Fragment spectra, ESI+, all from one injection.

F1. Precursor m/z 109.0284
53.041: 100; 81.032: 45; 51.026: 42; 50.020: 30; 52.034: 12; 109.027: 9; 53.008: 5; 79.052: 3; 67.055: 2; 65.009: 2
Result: C6H5O2+; most likely C6H4O2 as [M+H]+. No structure assigned. Some main peaks are unassigned, so the spectrum may be mixed. It comes off at 2.2 min.

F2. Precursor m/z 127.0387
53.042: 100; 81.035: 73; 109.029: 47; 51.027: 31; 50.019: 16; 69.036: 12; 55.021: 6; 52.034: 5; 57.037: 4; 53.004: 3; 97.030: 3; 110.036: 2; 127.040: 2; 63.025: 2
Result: The ion is C6H7O3+. This ion alone may not settle the call. Some main peaks are unassigned, so the spectrum may be mixed. It comes off at 2.2 min.

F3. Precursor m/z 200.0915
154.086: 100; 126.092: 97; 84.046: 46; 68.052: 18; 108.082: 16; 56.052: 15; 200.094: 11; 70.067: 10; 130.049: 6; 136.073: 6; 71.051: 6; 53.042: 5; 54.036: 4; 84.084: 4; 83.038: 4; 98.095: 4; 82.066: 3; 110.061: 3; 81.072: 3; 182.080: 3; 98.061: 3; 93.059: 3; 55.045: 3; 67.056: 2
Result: Mass differences fit CH2O2 to 154.086, C2H2O3 to 126.092. Low-mass fragments fit 108.082 C7H10N+. It comes off at 2.2 min.

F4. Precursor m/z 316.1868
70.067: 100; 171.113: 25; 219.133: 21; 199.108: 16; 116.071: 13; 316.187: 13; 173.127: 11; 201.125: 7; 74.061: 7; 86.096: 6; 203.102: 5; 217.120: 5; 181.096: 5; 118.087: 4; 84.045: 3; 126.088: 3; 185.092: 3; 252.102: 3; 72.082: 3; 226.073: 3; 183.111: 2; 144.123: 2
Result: C14H26N3O5+; most likely C14H25N3O5 as [M+H]+. No structure assigned. Some main peaks are unassigned, so the spectrum may be mixed. It comes off at 2.2 min.

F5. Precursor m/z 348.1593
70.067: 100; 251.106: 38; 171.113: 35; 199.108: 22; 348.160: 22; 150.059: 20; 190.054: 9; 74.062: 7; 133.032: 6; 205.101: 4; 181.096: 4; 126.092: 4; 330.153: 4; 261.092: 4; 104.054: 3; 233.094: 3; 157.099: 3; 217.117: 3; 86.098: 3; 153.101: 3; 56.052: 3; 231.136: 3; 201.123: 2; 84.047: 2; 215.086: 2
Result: The ion is C14H26N3O5S+. (p = 0.98). It comes off at 2.2 min.
Annotated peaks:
- 348.160: precursor
- 251.106: C9H19N2O4S+ (C5H7NO lost)
- 205.101: C8H17N2O2S+
- 199.108: C9H15N2O3+
- 190.054: C7H12NO3S+
- 171.113: C8H15N2O2+
- 150.059: C5H12NO2S+
- 133.032: C5H9O2S+
- 126.092: C7H12NO+

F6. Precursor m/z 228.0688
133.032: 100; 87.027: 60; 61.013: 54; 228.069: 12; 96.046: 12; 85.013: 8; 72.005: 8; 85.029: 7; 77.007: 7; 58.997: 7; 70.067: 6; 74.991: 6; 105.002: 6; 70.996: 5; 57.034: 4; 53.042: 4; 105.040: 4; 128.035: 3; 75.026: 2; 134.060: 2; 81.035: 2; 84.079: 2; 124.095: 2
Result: Best ion formula, uncertain: C10H14NO3S+. (p = 0.59). It comes off at 2.2 min.
Chance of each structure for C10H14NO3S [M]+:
- CSCCC(C(=O)O)[n+]1cccc(O)c1 (in silico) 10%
- something else 90%
Annotated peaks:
- 228.069: precursor
- 133.032: C5H9O2S+ (C5H5NO lost)
- 96.046: C5H6NO+
- 87.027: C4H7S+
- 85.029: C4H5O2+
- 74.991: C2H3OS+
- 57.034: C3H5O+

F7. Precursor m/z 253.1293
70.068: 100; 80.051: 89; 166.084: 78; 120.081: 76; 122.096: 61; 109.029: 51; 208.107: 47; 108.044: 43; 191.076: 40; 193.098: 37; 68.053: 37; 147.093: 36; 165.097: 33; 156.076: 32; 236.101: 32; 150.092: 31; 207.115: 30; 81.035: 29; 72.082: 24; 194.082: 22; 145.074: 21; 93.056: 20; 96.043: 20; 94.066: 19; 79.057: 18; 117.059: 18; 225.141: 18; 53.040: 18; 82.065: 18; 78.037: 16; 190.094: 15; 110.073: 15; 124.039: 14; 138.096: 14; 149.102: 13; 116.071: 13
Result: Low-mass fragments fit 150.092 C9H12NO+, 122.096 C8H12N+, 120.081 C8H10N+, 116.071 C5H10NO2+, 94.066 C6H8N+, 82.065 C5H8N+. Commonly read as 120.081 (phenylalanine immonium), though other structures fit. It comes off at 2.2 min.

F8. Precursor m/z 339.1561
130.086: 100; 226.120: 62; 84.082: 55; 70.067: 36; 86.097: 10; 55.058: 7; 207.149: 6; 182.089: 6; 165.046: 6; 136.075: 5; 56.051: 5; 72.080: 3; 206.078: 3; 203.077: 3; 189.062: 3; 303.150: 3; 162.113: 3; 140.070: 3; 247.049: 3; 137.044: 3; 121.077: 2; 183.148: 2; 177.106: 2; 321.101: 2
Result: Low-mass fragments fit 86.097 C5H12N+, 84.082 C5H10N+. Commonly read as 84.082 (lysine or pipecolate immonium), though other structures fit. It comes off at 2.2 min.

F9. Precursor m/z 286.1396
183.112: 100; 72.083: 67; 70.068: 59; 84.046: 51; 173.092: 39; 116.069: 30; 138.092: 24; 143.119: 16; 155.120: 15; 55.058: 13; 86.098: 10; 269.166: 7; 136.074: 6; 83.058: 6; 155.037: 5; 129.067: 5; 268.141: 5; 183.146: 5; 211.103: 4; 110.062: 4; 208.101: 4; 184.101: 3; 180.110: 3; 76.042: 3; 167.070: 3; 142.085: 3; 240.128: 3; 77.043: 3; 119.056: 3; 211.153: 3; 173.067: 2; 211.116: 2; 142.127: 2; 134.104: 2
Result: Best ion formula, uncertain: C12H20N3O5+. This spectrum alone may not be enough to confirm it. It comes off at 2.2 min.

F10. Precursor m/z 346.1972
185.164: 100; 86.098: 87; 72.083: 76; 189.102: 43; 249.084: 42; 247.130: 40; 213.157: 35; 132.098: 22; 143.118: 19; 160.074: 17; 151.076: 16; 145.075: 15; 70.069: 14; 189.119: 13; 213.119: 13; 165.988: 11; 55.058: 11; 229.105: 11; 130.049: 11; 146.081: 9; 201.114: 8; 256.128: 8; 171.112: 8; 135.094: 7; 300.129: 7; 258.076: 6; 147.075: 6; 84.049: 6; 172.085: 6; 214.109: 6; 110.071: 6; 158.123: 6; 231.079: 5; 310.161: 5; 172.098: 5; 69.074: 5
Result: Best ion formula, uncertain: C15H28N3O6+. It comes off at 2.2 min.

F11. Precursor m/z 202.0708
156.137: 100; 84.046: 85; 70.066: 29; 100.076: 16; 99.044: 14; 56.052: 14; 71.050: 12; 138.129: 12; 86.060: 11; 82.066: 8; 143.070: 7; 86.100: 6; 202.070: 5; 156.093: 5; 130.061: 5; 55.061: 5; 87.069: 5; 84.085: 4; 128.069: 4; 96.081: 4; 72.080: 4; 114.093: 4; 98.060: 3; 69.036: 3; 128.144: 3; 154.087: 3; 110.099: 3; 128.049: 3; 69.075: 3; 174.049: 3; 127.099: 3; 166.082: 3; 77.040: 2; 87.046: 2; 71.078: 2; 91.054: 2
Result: Best ion formula, uncertain: C8H12NO5+. This spectrum alone may not be enough to confirm it. It comes off at 2.2 min.

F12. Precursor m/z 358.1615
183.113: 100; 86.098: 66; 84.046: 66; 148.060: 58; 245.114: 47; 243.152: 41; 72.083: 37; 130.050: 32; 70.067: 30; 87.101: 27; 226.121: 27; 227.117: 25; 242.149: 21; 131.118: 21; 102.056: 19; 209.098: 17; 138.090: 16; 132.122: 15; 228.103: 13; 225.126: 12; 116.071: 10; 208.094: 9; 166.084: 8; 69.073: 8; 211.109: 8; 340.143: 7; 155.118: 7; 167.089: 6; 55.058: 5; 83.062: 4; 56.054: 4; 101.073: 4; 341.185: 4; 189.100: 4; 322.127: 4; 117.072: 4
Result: C15H24N3O7+; most likely C15H23N3O7 as [M+H]+. No structure assigned. (p = 0.82). It comes off at 2.3 min.
Annotated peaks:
- 245.114: C10H17N2O5+
- 242.149: C11H20N3O3+
- 228.103: C14H14NO2+
- 227.117: C14H15N2O+
- 225.126: C14H15N3+•
- 211.109: C10H15N2O3+
- 208.094: C6H14N3O5+
- 183.113: C9H15N2O2+
- 155.118: C8H15N2O+
- 148.060: C5H10NO4+
- 131.118: C6H15N2O+
- 130.050: C5H8NO3+
- 116.071: C5H10NO2+
- 102.056: C4H8NO2+
- 86.098: C5H12N+

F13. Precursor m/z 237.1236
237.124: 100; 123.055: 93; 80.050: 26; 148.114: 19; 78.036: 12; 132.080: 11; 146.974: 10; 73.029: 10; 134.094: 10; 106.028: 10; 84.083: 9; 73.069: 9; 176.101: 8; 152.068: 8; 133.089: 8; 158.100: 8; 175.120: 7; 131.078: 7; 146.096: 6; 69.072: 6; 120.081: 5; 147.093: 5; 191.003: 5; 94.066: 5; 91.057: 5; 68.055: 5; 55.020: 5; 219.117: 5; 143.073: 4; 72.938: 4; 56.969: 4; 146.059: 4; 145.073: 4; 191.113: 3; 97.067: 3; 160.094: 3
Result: C12H17N2O3+; most likely C12H17N2O3 as [M]+. No structure assigned. (p = 0.74). It comes off at 2.3 min.
Chance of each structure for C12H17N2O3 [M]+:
- NC(=O)c1ccc[n+](CCCCCC(=O)O)c1 (in silico) 17%
- something else 83%
Annotated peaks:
- 237.124: precursor
- 147.093: C9H11N2+ (C3H6O3 lost)
- 146.096: C10H12N+ (C2H5NO3 lost)
- 146.059: C9H8NO+ (C3H9NO2 lost)
- 132.080: C9H10N+
- 123.055: C6H7N2O+
- 120.081: C8H10N+
- 106.028: C6H4NO+
- 94.066: C6H8N+
- 80.050: C5H6N+
- 73.029: C3H5O2+

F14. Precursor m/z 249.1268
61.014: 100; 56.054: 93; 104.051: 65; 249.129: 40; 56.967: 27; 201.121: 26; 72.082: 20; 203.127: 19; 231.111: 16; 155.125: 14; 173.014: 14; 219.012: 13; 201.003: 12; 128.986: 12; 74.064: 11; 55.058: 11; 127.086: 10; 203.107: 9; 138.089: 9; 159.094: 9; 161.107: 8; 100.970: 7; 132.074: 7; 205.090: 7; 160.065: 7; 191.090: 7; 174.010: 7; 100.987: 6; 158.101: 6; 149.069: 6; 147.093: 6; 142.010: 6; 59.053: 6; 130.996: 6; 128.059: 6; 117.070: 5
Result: The ion is C10H21N2O3S+. A better scan would help confirm this. Some main peaks are unassigned, so the spectrum may be mixed. It comes off at 2.3 min.

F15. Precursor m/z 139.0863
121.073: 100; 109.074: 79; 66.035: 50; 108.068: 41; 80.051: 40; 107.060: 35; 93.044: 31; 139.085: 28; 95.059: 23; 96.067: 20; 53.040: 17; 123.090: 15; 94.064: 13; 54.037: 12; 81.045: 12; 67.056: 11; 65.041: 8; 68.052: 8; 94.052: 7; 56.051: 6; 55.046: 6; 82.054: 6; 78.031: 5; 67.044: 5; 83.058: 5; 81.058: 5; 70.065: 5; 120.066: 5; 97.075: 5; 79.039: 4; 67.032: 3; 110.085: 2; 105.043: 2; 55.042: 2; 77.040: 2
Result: C7H11N2O+; most likely C7H10N2O as [M+H]+. No structure assigned. It comes off at 2.3 min.

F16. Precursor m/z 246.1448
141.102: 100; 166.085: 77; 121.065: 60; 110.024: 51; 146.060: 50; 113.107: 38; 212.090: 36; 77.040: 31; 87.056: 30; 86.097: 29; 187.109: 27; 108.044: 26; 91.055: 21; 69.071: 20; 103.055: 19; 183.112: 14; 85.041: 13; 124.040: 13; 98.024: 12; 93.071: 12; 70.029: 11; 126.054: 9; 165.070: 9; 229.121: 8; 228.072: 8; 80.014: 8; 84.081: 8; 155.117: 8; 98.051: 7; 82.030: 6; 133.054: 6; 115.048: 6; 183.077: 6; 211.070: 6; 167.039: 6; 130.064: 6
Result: C10H20N3O4+; most likely C10H19N3O4 as [M+H]+. No structure assigned. Class: Carboxylic acids and derivatives. (p = 0.80). It comes off at 2.3 min.
Chance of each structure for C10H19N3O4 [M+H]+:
- Asn-Leu, CC(C)CC(NC(=O)C(N)CC(N)=O)C(=O)O 20%
- Asparaginyl-Isoleucine, CCC(C)C(NC(=O)C(N)CC(N)=O)C(=O)O 5%
- 2-[(2,4-diamino-4-oxobutanoyl)amino]hexanoic acid, CCCCC(NC(=O)C(N)CC(N)=O)C(=O)O 4%
- something else 71%
Annotated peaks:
- 187.109: C8H15N2O3+ (C2H5NO lost)
- 183.112: C9H15N2O2+ (CH5NO2 lost)
- 183.077: C8H11N2O3+ (C2H9NO lost)
- 155.117: C8H15N2O+ (C2H5NO3 lost)
- 146.060: C9H8NO+
- 141.102: C7H13N2O+
- 130.064: C9H8N+
- 124.040: C6H6NO2+
- 121.065: C8H9O+
- 113.107: C6H13N2+
- 110.024: C5H4NO2+
- 108.044: C6H6NO+
- 103.055: C8H7+
- 98.024: C4H4NO2+
- 93.071: C7H9+
- 91.055: C7H7+
- 87.056: C3H7N2O+
- 86.097: C5H12N+
- 85.041: C3H5N2O+
- 84.081: C5H10N+
- 82.030: C4H4NO+
- 80.014: C4H2NO+
- 77.040: C6H5+
- 70.029: C3H4NO+
- 69.071: C5H9+

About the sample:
Source given for the study: vinegar
Acquired on: Agilent 5977B,  TripleTOF5600
Material: commercial vinegar
Data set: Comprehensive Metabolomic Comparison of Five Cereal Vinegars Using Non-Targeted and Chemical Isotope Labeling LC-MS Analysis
